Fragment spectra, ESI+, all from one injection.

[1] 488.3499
# ++++, > 50 %
264.2689 [C18H34N+]
# +++, 15–50 %
390.3730 [C26H48NO+ (loss of H3PO4)], 488.3499 [precursor]
# +, ≤ 4 %
144.1391, 327.2523
What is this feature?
Likely the lipid CerP 26:1;O2 (C26H52NO6P, [M+H-H2O]+). Retention time: 906 s.

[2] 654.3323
# ++++, > 50 %
184.0738, 637.3073 [C33H51O8P2+ (loss of NH3)]
# +++, 15–50 %
70.9955, 581.2419 [C29H43O8P2+ (loss of C4H11N)]
# ++, 4–15 %
70.9913
# +, ≤ 4 %
103.1105, 104.1077, 185.0774, 304.9446, 505.9162, 529.1290, 563.0661
What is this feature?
Ion formula probably C33H54NO8P2+. Retention time: 898 s.

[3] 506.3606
# ++++, > 50 %
264.2690 [C18H34N+]
# +++, 15–50 %
390.3734, 408.3839 [C26H50NO2+ (loss of H3PO4)], 488.3506 [C26H51NO5P+ (loss of H2O)]
# +, ≤ 4 %
144.1384, 168.1384, 247.2422
What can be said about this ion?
Likely the lipid CerP 26:1;O2 (C26H52NO6P, [M+H]+). Retention time: 866 s.

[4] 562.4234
# ++++, > 50 %
264.2692 [C18H34N+]
# +++, 15–50 %
184.0737, 446.4355, 464.4481 [C30H58NO2+ (loss of H3PO4)], 544.4130 [C30H59NO5P+ (loss of H2O)]
# ++, 4–15 %
71.0313
# +, ≤ 4 %
71.0239, 200.2014, 213.7856, 227.2827, 241.7297
Best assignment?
Tentatively the lipid CerP 30:1;O2 (C30H60NO6P, [M+H]+). Retention time: 898 s.

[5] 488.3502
# ++++, > 50 %
264.2689 [C18H34N+]
# +++, 15–50 %
390.3744 [C26H48NO+ (loss of H3PO4)], 488.3501 [precursor]
# +, ≤ 4 %
144.1390
Best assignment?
Likely the lipid CerP 26:1;O2 (C26H52NO6P, [M+H-H2O]+). Retention time: 894 s.

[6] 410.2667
# ++++, > 50 %
155.0106 [C3H8O5P+]
# +++, 15–50 %
239.2375 [C16H31O+ (loss of C3H10NO5P)], 393.2396 [C19H38O6P+ (loss of NH3)]
# ++, 4–15 %
72.9194, 72.9228
# +, ≤ 4 %
68.0234, 111.8637
What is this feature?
Ion formula probably C19H41NO6P+. This ion alone may not settle the call. Retention time: 891 s.

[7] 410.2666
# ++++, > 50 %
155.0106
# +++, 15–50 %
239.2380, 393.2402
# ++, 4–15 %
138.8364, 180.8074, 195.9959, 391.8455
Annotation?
Mass differences fit NH3 to 393.2402. Tentative formulas, best first: C19H41NO6P+ (score 0.82, explains 77%); C24H37NNaO3+ (score 0.08, explains 70%). Assuming C19H41NO6P+: peaks explained: 393.2402 C19H38O6P+, 239.2380 C16H31O+, 155.0106 C3H8O5P+. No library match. Retention time: 902 s.

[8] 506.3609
# ++++, > 50 %
264.2690 [C18H34N+]
# +++, 15–50 %
390.3734, 408.3840 [C26H50NO2+ (loss of H3PO4)], 488.3504 [C26H51NO5P+ (loss of H2O)]
# +, ≤ 4 %
144.1385, 168.1384, 247.2424
Annotation?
Likely the lipid CerP 26:1;O2 (C26H52NO6P, [M+H]+). Retention time: 877 s.

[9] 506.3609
# ++++, > 50 %
264.2690 [C18H34N+]
# +++, 15–50 %
390.3734, 408.3840 [C26H50NO2+ (loss of H3PO4)], 488.3505 [C26H51NO5P+ (loss of H2O)]
# +, ≤ 4 %
144.1385, 168.1384, 247.2424
What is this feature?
Likely the lipid CerP 26:1;O2 (C26H52NO6P, [M+H]+). Retention time: 897 s.

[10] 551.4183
# ++++, > 50 %
264.2690 [C18H34N+], 408.3839 [C26H50NO2+ (loss of C2H10NO4P)], 488.3502 [C26H51NO5P+ (loss of C2H9NO)]
# +++, 15–50 %
184.0738, 390.3727 [C26H48NO+ (loss of C2H12NO5P)]
# +, ≤ 4 %
142.9487, 513.9312
Identity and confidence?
Ion formula probably C28H60N2O6P+. Retention time: 906 s.
Possible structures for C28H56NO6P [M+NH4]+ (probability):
- CCCCCCCCCCCCCC=CC(O)C(COP(=O)(O)OCC)NC(=O)CCCCCCC (in silico) 9%
- not listed 91%

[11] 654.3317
# ++++, > 50 %
184.0737, 637.3068 [C33H51O8P2+ (loss of NH3)]
# +++, 15–50 %
581.2423 [C29H43O8P2+ (loss of C4H11N)]
# ++, 4–15 %
185.0779
# +, ≤ 4 %
332.3529, 643.1504
Which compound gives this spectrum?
Ion formula probably C33H54NO8P2+. Retention time: 876 s.

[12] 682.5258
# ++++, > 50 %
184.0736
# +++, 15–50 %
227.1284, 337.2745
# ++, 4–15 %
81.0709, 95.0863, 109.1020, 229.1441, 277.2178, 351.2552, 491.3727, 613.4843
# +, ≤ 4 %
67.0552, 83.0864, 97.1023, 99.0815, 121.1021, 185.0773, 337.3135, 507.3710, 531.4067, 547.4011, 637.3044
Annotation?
Low-mass fragments fit 109.1020 C8H13+, 95.0863 C7H11+. No confident formula. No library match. Retention time: 893 s.

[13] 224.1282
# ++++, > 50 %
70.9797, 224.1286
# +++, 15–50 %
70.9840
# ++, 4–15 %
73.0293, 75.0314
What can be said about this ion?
Ion formula probably C12H18NO3+. Retention time: 883 s.

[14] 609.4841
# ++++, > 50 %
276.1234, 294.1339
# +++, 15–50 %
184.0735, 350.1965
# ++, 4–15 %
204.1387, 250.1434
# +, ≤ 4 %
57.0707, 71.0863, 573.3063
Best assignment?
Tentative formulas, best first: C35H65N2O6+ (score 0.57, explains 79%). Assuming C35H65N2O6+: fragments: 294.1339 C15H20NO5+, 276.1234 C15H18NO4+, 250.1434 C14H20NO3+, 204.1387 C13H18NO+. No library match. Retention time: 901 s.

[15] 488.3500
# ++++, > 50 %
264.2689 [C18H34N+]
# +++, 15–50 %
390.3724 [C26H48NO+ (loss of H3PO4)], 488.3492 [precursor]
# +, ≤ 4 %
144.1394
What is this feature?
Likely the lipid CerP 26:1;O2 (C26H52NO6P, [M+H-H2O]+). Retention time: 872 s.

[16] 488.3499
# ++++, > 50 %
264.2689 [C18H34N+]
# +++, 15–50 %
390.3742 [C26H48NO+ (loss of H3PO4)], 488.3511 [precursor]
Annotation?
Likely the lipid CerP 26:1;O2 (C26H52NO6P, [M+H-H2O]+). Retention time: 883 s.

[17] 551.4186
# ++++, > 50 %
264.2686 [C18H34N+], 408.3841 [C26H50NO2+ (loss of C2H10NO4P)], 488.3504 [C26H51NO5P+ (loss of C2H9NO)]
# +++, 15–50 %
184.0737, 390.3734 [C26H48NO+ (loss of C2H12NO5P)]
# +, ≤ 4 %
142.9485
Annotation?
Ion formula probably C28H60N2O6P+. Retention time: 885 s.
Possible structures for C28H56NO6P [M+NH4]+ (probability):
- CCCCCCCCCCCCCC=CC(O)C(COP(=O)(O)OCC)NC(=O)CCCCCCC (in silico) 9%
- not listed 91%

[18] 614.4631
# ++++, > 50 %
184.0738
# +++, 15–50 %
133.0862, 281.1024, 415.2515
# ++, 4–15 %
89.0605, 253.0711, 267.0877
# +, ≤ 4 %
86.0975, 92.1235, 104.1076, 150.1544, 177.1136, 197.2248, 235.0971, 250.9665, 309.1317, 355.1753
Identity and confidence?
Low-mass fragments fit 133.0862 C6H13O3+, 89.0605 C4H9O2+. No confident formula. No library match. Retention time: 906 s.

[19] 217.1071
# ++++, > 50 %
173.0811 [C8H13O4+ (loss of C2H4O)], 217.1073 [precursor]
# +++, 15–50 %
111.0447 [C6H7O2+ (loss of C4H10O3)], 155.0704 [C8H11O3+ (loss of C2H6O2)]
# ++, 4–15 %
89.0605 [C4H9O2+ (loss of C6H8O3)], 129.0550 [C6H9O3+ (loss of C4H8O2)], 199.0964 [C10H15O4+ (loss of H2O)]
# +, ≤ 4 %
66.9005, 97.0099, 207.1629
Identity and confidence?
Tentatively Lactone G (AA-DEG), O=C1CCCCC(=O)OCCOCCO1 (C10H16O5, [M+H]+). A better scan would help confirm this. Retention time: 880 s.
Possible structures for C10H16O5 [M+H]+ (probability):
- Lactone G (AA-DEG), O=C1CCCCC(=O)OCCOCCO1 58%
- not listed 42%

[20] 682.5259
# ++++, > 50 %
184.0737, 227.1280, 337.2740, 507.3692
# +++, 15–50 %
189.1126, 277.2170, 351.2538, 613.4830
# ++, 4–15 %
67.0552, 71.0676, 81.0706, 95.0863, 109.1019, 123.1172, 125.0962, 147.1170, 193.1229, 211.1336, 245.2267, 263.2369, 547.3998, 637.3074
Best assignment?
Low-mass fragments fit 147.1170 C11H15+, 125.0962 C8H13O+, 123.1172 C9H15+, 109.1019 C8H13+, 95.0863 C7H11+, 81.0706 C6H9+. No confident formula. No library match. Retention time: 882 s.

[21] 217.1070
# ++++, > 50 %
173.0812 [C8H13O4+ (loss of C2H4O)], 217.1074 [precursor]
# +++, 15–50 %
111.0445 [C6H7O2+ (loss of C4H10O3)], 155.0704 [C8H11O3+ (loss of C2H6O2)]
# ++, 4–15 %
89.0603 [C4H9O2+ (loss of C6H8O3)], 129.0549 [C6H9O3+ (loss of C4H8O2)], 199.0973 [C10H15O4+ (loss of H2O)]
# +, ≤ 4 %
77.0887, 83.0866, 211.1472
Best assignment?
Tentatively Lactone G (AA-DEG), O=C1CCCCC(=O)OCCOCCO1 (C10H16O5, [M+H]+). A better scan would help confirm this. Retention time: 869 s.
Possible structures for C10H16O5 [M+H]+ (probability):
- Lactone G (AA-DEG), O=C1CCCCC(=O)OCCOCCO1 58%
- not listed 42%

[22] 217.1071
# ++++, > 50 %
173.0811 [C8H13O4+ (loss of C2H4O)], 217.1075 [precursor]
# +++, 15–50 %
111.0447 [C6H7O2+ (loss of C4H10O3)], 155.0702 [C8H11O3+ (loss of C2H6O2)]
# ++, 4–15 %
89.0605 [C4H9O2+ (loss of C6H8O3)], 129.0549 [C6H9O3+ (loss of C4H8O2)], 199.0966 [C10H15O4+ (loss of H2O)]
# +, ≤ 4 %
101.0604, 139.8214, 178.0349
Identity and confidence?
Tentatively Lactone G (AA-DEG), O=C1CCCCC(=O)OCCOCCO1 (C10H16O5, [M+H]+). A better scan would help confirm this. Retention time: 902 s.
Possible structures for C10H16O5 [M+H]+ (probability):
- Lactone G (AA-DEG), O=C1CCCCC(=O)OCCOCCO1 58%
- not listed 42%

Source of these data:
MS platform: Q Exactive
Study design: LC-MS/MS data from mouse whole brain lipid extracts and lipid standard mixes were acquired to support FDR-controlled metabolite annotation for imaging mass spectrometry. The runs differ mainly in collision energy and sample type (brain extract vs standard mix).
Material: lipid standard mix
Run type: standard
Project: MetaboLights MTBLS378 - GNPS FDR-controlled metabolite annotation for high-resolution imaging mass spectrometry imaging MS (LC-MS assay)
Tags: GNPS Metabolomics MetaboLights
